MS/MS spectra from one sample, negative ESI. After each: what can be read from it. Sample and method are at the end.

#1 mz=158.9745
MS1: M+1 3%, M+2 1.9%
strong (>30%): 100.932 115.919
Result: Reads as inorganic or metal-containing ion. RT = 1718 s Energy setting: 21.5.

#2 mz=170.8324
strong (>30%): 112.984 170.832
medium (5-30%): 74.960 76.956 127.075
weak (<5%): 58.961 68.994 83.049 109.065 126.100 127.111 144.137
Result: Reads as inorganic or metal-containing ion. The spectrum may be mixed. RT = 1718 s Energy setting: 21.5.

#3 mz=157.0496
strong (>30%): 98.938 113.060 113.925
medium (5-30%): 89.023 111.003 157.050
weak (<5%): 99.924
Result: Reads as inorganic or metal-containing ion. A better scan would help confirm this. The spectrum may be mixed. RT = 1719 s Energy setting: 21.5.

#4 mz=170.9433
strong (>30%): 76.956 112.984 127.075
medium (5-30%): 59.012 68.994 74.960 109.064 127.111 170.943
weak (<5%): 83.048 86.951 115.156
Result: Reads as inorganic or metal-containing ion. The spectrum may be mixed. RT = 1719 s Energy setting: 21.5.

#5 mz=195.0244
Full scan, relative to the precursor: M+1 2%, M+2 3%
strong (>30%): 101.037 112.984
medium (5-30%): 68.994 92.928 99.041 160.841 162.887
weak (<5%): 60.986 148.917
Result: Reads as inorganic or metal-containing ion. RT = 1719 s Energy setting: 21.5.

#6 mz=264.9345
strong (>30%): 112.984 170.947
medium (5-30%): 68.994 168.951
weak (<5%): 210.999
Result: Reads as inorganic or metal-containing ion. RT = 1720 s Energy setting: 21.5.

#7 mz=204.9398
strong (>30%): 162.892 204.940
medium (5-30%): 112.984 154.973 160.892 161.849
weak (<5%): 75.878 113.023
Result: Reads as inorganic or metal-containing ion. RT = 1721 s Energy setting: 21.5.

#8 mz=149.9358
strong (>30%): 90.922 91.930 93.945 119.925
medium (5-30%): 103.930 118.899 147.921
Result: Reads as inorganic or metal-containing ion. RT = 1722 s Energy setting: 21.5.

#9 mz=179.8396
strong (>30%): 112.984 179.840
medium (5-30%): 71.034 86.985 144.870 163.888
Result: Reads as inorganic or metal-containing ion. RT = 1722 s Energy setting: 21.5.

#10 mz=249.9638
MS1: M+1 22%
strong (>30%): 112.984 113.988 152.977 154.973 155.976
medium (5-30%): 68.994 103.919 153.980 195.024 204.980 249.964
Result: Reads as inorganic or metal-containing ion. RT = 1723 s Energy setting: 21.5.

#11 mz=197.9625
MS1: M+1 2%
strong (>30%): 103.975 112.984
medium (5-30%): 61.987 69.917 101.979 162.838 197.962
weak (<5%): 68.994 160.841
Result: Reads as inorganic or metal-containing ion. RT = 1726 s Energy setting: 21.5.

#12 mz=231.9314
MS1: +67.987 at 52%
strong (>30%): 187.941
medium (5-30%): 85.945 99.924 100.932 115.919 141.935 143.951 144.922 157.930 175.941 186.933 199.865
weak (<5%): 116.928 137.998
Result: Reads as inorganic or metal-containing ion. RT = 1726 s Energy setting: 21.5.

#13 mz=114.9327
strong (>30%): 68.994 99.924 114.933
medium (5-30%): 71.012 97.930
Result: Reads as inorganic or metal-containing ion. A better scan would help confirm this. The spectrum may be mixed. RT = 1727 s Energy setting: 21.5.

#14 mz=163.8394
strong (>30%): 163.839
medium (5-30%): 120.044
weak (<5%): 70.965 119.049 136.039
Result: Reads as inorganic or metal-containing ion. A better scan would help confirm this. RT = 1728 s Energy setting: 21.5.

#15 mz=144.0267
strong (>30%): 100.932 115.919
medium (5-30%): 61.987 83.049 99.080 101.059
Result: Reads as inorganic or metal-containing ion. The spectrum may be mixed. RT = 1729 s Energy setting: 21.5.

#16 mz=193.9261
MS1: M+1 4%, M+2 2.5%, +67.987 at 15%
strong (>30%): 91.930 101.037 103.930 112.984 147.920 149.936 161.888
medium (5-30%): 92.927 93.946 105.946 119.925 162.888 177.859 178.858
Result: Reads as inorganic or metal-containing ion. RT = 1729 s Energy setting: 21.5.

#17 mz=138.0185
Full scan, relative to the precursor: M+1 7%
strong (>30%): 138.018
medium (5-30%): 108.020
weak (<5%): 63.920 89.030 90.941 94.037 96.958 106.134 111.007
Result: Reads as inorganic or metal-containing ion. A better scan would help confirm this. RT = 1729 s Energy setting: 21.5.

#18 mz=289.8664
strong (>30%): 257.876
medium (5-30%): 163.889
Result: Reads as inorganic or metal-containing ion. A better scan would help confirm this. RT = 1730 s Energy setting: 21.5.

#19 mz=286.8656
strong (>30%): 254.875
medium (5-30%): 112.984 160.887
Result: Reads as inorganic or metal-containing ion. A better scan would help confirm this. RT = 1730 s Energy setting: 21.5.

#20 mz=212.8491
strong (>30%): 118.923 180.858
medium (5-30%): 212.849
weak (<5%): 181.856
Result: Reads as inorganic or metal-containing ion. The spectrum may be mixed. RT = 1731 s Energy setting: 21.5.

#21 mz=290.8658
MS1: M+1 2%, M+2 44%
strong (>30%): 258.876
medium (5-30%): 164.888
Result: Reads as inorganic or metal-containing ion. A better scan would help confirm this. RT = 1731 s Energy setting: 21.5.

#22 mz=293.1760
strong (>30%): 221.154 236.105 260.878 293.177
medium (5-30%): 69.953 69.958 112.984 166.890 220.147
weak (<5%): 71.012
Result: Likely formula C17H26O4 ([M-H]-, ion C17H25O4-). The spectrum may be mixed. RT = 1731 s Energy setting: 21.5.

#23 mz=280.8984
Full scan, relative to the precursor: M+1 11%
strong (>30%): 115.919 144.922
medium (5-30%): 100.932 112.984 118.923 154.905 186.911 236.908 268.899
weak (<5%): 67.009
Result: Reads as inorganic or metal-containing ion. RT = 1731 s Energy setting: 21.5.

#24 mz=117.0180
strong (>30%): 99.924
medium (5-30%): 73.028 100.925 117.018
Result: Reads as inorganic or metal-containing ion. The spectrum may be mixed. RT = 1732 s Energy setting: 21.5.

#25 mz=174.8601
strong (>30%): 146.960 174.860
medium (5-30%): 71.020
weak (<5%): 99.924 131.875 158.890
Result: Reads as inorganic or metal-containing ion. The spectrum may be mixed. RT = 1732 s Energy setting: 21.5.

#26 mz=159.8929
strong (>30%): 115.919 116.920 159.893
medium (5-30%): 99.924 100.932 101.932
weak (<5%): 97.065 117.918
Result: Reads as inorganic or metal-containing ion. The spectrum may be mixed. RT = 1732 s Energy setting: 21.5.

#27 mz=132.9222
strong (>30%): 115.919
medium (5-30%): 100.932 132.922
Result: Reads as inorganic or metal-containing ion. A better scan would help confirm this. RT = 1732 s Energy setting: 21.5.

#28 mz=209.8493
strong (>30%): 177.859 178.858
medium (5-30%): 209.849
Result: Reads as inorganic or metal-containing ion. RT = 1733 s Energy setting: 21.5.

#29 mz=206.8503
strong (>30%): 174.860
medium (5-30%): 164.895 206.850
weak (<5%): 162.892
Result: Reads as inorganic or metal-containing ion. RT = 1733 s Energy setting: 21.5.

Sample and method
Source: Solanum lycopersicum
Mass spectrometer: Thermo Q Exactive Plus Orbitrap
Study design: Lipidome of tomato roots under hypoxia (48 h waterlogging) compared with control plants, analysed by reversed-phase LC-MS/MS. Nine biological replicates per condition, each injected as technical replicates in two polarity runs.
Treatment: hypoxia (48 h waterlogging)
Method: C30 reversed phase, negative mode
Strain: Moneymaker
Material: roots
Extract: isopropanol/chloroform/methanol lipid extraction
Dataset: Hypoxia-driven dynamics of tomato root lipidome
